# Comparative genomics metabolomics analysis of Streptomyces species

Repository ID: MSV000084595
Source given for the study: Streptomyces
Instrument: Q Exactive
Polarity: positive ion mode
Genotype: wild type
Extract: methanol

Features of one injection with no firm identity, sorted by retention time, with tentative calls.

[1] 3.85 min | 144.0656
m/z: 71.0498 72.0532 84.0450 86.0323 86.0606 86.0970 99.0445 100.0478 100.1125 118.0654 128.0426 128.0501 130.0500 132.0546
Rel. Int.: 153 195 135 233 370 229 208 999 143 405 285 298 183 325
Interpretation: Tentative composition C6H10NO3+. May be an in-source fragment. Some main peaks are unassigned, so the spectrum may be mixed.

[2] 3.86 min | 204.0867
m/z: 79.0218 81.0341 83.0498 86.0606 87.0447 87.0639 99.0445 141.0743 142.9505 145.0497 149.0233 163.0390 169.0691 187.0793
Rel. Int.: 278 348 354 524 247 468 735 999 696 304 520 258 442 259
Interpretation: Tentative composition C8H14NO5+. May be an in-source fragment.

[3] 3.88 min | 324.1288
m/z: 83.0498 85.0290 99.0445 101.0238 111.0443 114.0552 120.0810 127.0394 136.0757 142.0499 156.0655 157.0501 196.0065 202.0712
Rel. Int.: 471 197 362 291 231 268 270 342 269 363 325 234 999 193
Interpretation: Tentative composition C12H22NO9+. A better scan would help confirm this. Confidence 0.80.
Peak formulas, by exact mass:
  83.0498 C5H7O+
  85.0290 C4H5O2+
  99.0445 C5H7O2+
  101.0238 C4H5O3+
  111.0443 C6H7O2+
  114.0552 C5H8NO2+
  120.0810 C8H10N+
  127.0394 C6H7O3+
  136.0757 C8H10NO+
  142.0499 C6H8NO3+
  156.0655 C7H10NO3+
  157.0501 C7H9O4+
  202.0712 C8H12NO5+

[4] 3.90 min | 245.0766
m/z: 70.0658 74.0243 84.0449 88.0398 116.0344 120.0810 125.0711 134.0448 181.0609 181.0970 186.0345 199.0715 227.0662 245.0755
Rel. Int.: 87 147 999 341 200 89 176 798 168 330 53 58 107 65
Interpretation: [M+H]+ of C9H12N2O6; a weak lead is PyroGlu-Asp, O=C(O)CC(NC(=O)C1CCC(=O)N1)C(=O)O or something close to it. Confidence 0.52.
Peak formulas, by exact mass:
  70.0658 C4H8N+
  74.0243 C2H4NO2+
  84.0449 C4H6NO+
  88.0398 C3H6NO2+
  116.0344 C4H6NO3+
  120.0810 C8H10N+
  125.0711 C6H9N2O+
  134.0448 C4H8NO4+
  181.0609 C8H9N2O3+
  199.0715 C8H11N2O4+
  227.0662 C9H11N2O5+
  245.0755 precursor
Chance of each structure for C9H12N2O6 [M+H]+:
  PyroGlu-Asp, O=C(O)CC(NC(=O)C1CCC(=O)N1)C(=O)O: 0.46
  something else: 0.54

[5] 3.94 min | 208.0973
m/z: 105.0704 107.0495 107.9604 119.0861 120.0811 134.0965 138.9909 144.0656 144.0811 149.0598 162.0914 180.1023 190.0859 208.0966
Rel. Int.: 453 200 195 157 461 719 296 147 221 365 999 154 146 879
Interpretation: Tentative composition C11H14NO3+. Confidence 0.84.
Peak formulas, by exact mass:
  105.0704 C8H9+
  107.0495 C7H7O+
  119.0861 C9H11+
  120.0811 C8H10N+
  134.0965 C9H12N+
  144.0656 C6H10NO3+
  144.0811 C10H10N+
  149.0598 C9H9O2+
  162.0914 C10H12NO+
  180.1023 C10H14NO2+
  190.0859 C11H12NO2+
  208.0966 precursor

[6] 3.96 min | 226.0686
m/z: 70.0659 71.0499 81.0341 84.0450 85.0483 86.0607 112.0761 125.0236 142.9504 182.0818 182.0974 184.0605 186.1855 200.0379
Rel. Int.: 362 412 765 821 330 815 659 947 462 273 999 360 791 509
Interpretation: The ion is C8H13NNaO5+. This ion alone may not settle the call. Confidence 0.97.
Peak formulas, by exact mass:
  70.0659 C4H8N+
  71.0499 C4H7O+
  81.0341 C5H5O+
  84.0450 C4H6NO+
  86.0607 C4H8NO+
  112.0761 C6H10NO+
  125.0236 C6H5O3+
  184.0605 C8H10NO4+

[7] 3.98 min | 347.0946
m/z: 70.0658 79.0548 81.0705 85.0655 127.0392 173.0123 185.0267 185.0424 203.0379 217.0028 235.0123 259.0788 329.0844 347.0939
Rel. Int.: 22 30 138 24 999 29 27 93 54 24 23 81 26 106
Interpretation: Tentative composition C12H20NaO10+. A better scan would help confirm this. Confidence 0.78.
Peak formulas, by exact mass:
  81.0705 C6H9+
  127.0392 C6H7O3+
  185.0424 C6H10NaO5+
  259.0788 C9H16NaO7+
  347.0939 precursor

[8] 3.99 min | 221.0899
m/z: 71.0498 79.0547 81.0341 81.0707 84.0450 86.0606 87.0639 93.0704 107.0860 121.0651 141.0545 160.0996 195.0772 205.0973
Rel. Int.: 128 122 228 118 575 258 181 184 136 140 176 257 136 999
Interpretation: Tentative composition C9H14N2NaO3+. This ion alone may not settle the call. Confidence 0.87.
Peak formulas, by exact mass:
  71.0498 C4H7O+
  79.0547 C6H7+
  81.0341 C5H5O+
  81.0707 C6H9+
  84.0450 C4H6NO+
  86.0606 C4H8NO+
  93.0704 C7H9+
  107.0860 C8H11+
  121.0651 C8H9O+
  141.0545 C7H9O3+

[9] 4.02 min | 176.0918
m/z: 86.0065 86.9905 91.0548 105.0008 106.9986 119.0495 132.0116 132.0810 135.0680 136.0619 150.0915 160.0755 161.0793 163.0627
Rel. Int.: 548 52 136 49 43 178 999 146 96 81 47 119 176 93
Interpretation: Tentative composition C7H14NO4+. Some main peaks are unassigned, so the spectrum may be mixed.

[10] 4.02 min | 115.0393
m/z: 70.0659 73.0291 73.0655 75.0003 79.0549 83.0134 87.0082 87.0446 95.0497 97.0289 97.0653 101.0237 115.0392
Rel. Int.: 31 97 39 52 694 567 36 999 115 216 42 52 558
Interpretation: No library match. No confident formula. Mass differences fit H2O to 97.0289, CO to 87.0446, CH4O to 83.0134. Fragments with one fitting formula: 101.0237 C4H5O3+, 97.0289 C5H5O2+, 87.0446 C4H7O2+, 83.0134 C4H3O2+.

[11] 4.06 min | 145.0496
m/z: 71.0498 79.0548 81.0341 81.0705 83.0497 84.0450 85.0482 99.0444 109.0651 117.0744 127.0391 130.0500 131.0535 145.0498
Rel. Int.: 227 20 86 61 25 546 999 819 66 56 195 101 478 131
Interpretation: The ion is C6H9O4+.

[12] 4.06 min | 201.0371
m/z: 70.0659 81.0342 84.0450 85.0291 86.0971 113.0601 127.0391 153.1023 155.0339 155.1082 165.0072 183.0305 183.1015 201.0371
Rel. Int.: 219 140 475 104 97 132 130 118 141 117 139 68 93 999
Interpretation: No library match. No confident formula. Fragments with one fitting formula: 85.0291 C4H5O2+.

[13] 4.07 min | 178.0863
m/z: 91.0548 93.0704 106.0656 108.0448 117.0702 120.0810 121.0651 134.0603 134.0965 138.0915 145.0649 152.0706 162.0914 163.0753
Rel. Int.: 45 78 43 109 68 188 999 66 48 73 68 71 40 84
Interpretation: [M+H-H2O]+ of C10H13NO3; a weak lead is N-Acetyldopamine, CC(=O)NCCc1ccc(O)c(O)c1 or something close to it. Confidence 0.52.
Peak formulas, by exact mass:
  91.0548 C7H7+
  93.0704 C7H9+
  106.0656 C7H8N+
  108.0448 C6H6NO+
  117.0702 C9H9+
  120.0810 C8H10N+
  121.0651 C8H9O+
  134.0603 C8H8NO+
  134.0965 C9H12N+
  152.0706 C8H10NO2+
Chance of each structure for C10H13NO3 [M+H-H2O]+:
  N-Acetyldopamine, CC(=O)NCCc1ccc(O)c(O)c1: 0.32
  2-hydroxy-N-[2-(4-hydroxyphenyl)ethyl]acetamide, O=C(CO)NCCc1ccc(O)cc1 (in silico): 0.03
  something else: 0.65

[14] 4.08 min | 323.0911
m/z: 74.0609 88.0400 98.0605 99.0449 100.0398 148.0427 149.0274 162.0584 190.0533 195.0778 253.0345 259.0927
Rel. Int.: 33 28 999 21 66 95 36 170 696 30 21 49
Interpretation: C11H19N2O7S+; most likely C11H18N2O7S as [M+H]+. No structure assigned. Class: Carboxylic acids and derivatives. Confidence 0.90.
Peak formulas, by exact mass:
  98.0605 C5H8NO+
  100.0398 C4H6NO2+
  148.0427 C5H10NO2S+
  162.0584 C6H12NO2S+
  190.0533 C7H12NO3S+
  259.0927 C10H15N2O6+
Chance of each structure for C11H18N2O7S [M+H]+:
  CC(=O)NC(CCS(C)=O)C(=O)NC(CC(=O)O)C(=O)O (in silico): 0.16
  something else: 0.84

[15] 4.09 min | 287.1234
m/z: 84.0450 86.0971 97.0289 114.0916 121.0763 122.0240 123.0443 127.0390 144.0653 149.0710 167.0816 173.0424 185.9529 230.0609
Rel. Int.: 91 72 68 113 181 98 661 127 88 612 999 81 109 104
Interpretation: Tentative composition C12H19N2O6+. A better scan would help confirm this. Confidence 0.75.
Peak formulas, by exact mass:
  84.0450 C4H6NO+
  86.0971 C5H12N+
  97.0289 C5H5O2+
  114.0916 C6H12NO+
  121.0763 C7H9N2+
  122.0240 C6H4NO2+
  123.0443 C7H7O2+
  127.0390 C6H7O3+
  144.0653 C6H10NO3+
  149.0710 C8H9N2O+
  167.0816 C8H11N2O2+

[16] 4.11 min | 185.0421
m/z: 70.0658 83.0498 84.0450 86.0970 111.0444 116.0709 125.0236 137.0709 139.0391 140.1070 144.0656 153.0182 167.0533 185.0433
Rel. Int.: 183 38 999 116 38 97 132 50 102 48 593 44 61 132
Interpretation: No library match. No confident formula.

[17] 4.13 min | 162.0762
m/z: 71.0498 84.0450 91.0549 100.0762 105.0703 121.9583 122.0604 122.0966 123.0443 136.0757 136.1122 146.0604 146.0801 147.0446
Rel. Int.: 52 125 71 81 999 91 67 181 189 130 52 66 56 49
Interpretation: The ion is C6H12NO4+. This ion alone may not settle the call. Some main peaks are unassigned, so the spectrum may be mixed.

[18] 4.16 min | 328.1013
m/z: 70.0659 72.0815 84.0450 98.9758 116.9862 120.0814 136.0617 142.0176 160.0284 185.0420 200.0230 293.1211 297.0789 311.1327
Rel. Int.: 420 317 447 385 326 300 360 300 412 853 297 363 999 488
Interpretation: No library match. No confident formula. Fragments with one fitting formula: 136.0617 C5H6N5+, 120.0814 C8H10N+, 84.0450 C4H6NO+. Often a marker: 136.0617 (protonated adenine), 120.0814 (phenylalanine immonium), 84.0450 (glutamate or glutamine fragment); isomers are possible.

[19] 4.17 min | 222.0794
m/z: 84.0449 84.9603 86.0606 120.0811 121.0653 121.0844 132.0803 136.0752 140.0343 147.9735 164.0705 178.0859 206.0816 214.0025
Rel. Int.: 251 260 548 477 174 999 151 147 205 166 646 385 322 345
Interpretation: Tentative composition C8H16NO4S+. A better scan would help confirm this.

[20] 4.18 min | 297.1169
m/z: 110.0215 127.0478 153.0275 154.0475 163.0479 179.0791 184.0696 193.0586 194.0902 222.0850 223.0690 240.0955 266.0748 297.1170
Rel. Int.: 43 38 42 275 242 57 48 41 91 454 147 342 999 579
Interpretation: Tentative composition C10H18N4NaO5+. Confidence 0.65.
Peak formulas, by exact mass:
  110.0215 C3H5NNaO2+
  153.0275 C4H6N2NaO3+
  154.0475 C5H9NNaO3+
  163.0479 C6H8N2NaO2+
  179.0791 C7H12N2NaO2+
  184.0696 C5H11N3NaO3+
  193.0586 C7H10N2NaO3+
  194.0902 C7H13N3NaO2+
  222.0850 C8H13N3NaO3+
  223.0690 C8H12N2NaO4+
  240.0955 C8H15N3NaO4+
  266.0748 C9H13N3NaO5+
  297.1170 precursor
Chance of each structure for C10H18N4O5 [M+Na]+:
  CNC(=O)NCC(NC(=O)CCNC(C)=O)C(=O)O (in silico): 0.13
  something else: 0.87

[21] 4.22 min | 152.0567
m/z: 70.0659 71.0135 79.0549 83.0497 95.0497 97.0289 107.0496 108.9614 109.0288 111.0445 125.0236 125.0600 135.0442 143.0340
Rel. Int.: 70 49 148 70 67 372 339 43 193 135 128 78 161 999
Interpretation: Tentative composition C5H6N5O+. A better scan would help confirm this. Some main peaks are unassigned, so the spectrum may be mixed.

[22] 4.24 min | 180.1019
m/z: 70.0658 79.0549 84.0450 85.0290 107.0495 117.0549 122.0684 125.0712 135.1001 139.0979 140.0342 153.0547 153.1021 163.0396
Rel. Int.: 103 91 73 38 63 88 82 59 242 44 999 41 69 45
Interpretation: C10H14NO2+; most likely C10H13NO2 as [M+H]+. No structure assigned. Some main peaks are unassigned, so the spectrum may be mixed.

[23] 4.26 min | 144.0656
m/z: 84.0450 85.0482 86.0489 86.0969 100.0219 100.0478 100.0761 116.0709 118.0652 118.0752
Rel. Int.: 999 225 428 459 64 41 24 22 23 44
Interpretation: The ion is C6H10NO3+. Some main peaks are unassigned, so the spectrum may be mixed.

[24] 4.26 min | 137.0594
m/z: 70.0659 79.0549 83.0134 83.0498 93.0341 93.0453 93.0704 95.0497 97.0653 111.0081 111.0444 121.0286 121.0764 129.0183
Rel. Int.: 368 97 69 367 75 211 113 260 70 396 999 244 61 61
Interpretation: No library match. No confident formula. Mass differences fit C2H2O to 95.0497, CO2 to 93.0704. Fragments with one fitting formula: 111.0444 C6H7O2+, 97.0653 C6H9O+, 95.0497 C6H7O+, 93.0704 C7H9+, 93.0453 C5H5N2+, 93.0341 C6H5O+, 83.0498 C5H7O+, 83.0134 C4H3O2+.

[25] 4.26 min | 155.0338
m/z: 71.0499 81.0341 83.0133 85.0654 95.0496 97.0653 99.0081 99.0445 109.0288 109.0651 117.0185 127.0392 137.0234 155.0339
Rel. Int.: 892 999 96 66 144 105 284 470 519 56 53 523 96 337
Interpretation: [M+H]+ of C7H6O4; probably patulin, O=C1C=C2C(=CCOC2O)O1 or a near isomer. Confidence 0.75.
Peak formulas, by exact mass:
  71.0499 C4H7O+
  81.0341 C5H5O+
  83.0133 C4H3O2+
  99.0081 C4H3O3+
  99.0445 C5H7O2+
  109.0288 C6H5O2+
  117.0185 C4H5O4+
  127.0392 C6H7O3+
  137.0234 C7H5O3+
  155.0339 precursor
Chance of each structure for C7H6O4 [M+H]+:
  patulin, O=C1C=C2C(=CCOC2O)O1: 0.49
  neopatulin, O=C1C=C2COC(O)C=C2O1: 0.06
  something else: 0.45

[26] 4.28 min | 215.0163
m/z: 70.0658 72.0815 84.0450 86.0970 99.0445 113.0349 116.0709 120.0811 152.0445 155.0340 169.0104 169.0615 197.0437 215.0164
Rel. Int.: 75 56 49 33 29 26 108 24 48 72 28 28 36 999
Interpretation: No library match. No confident formula. Mass differences fit CH2O2 to 169.0104.

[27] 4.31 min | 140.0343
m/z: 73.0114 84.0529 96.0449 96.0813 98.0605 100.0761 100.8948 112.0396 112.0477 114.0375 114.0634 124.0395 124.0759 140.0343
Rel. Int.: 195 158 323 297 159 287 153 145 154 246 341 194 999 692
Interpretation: Tentative composition C6H6NO3+. A better scan would help confirm this. Some main peaks are unassigned, so the spectrum may be mixed.

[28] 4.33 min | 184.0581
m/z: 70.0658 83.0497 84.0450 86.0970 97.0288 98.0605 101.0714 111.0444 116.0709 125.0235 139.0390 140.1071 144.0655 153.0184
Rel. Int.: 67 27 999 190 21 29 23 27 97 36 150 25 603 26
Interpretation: Tentatively methyl glutamate, COC(=O)C(N)CCC(=O)O (C6H11NO4, [M+Na]+). Class: Carboxylic acids and derivatives. This ion alone may not settle the call. Confidence 0.55.
Peak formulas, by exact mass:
  70.0658 C4H8N+
  84.0450 C4H6NO+
  116.0709 C5H10NO2+
  144.0655 C6H10NO3+

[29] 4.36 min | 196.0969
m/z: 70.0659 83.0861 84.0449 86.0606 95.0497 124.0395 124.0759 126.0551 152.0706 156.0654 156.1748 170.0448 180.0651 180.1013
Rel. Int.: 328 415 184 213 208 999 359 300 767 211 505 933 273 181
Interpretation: C10H14NO3+; most likely C10H13NO3 as [M+H]+. No structure assigned. Confidence 0.76.
Peak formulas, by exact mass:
  70.0659 C4H8N+
  83.0861 C6H11+
  84.0449 C4H6NO+
  86.0606 C4H8NO+
  95.0497 C6H7O+
  124.0395 C6H6NO2+
  124.0759 C7H10NO+
  126.0551 C6H8NO2+
  152.0706 C8H10NO2+
  156.0654 C7H10NO3+
  180.0651 C9H10NO3+
